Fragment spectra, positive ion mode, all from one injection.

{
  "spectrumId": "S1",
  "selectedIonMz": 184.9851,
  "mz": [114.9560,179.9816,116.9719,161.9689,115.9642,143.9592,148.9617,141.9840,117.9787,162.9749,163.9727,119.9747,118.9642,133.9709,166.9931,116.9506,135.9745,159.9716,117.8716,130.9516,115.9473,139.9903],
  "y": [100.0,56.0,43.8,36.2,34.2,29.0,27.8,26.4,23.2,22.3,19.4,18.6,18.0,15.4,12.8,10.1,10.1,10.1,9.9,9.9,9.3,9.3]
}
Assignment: Likely inorganic or metal-containing ion. It comes off at 10.3 min.

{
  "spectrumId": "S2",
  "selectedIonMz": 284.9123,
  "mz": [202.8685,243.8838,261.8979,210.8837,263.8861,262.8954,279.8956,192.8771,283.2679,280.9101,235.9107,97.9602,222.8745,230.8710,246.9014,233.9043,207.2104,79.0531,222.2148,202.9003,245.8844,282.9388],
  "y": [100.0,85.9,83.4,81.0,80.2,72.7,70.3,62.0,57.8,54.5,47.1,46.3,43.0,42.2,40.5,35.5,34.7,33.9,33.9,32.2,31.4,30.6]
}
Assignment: Likely inorganic or metal-containing ion. It comes off at 10.4 min.

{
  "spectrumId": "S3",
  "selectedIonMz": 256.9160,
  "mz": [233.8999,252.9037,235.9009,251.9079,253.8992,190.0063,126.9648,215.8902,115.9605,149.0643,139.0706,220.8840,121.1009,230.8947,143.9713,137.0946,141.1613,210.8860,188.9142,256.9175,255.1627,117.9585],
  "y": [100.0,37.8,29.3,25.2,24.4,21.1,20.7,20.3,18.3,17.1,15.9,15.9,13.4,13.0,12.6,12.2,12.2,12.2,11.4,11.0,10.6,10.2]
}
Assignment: Likely inorganic or metal-containing ion. It comes off at 10.4 min.

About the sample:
Mass spectrometer: maXis 4G
Run type: blank
Study: Nobel twin study blood plasma
MassIVE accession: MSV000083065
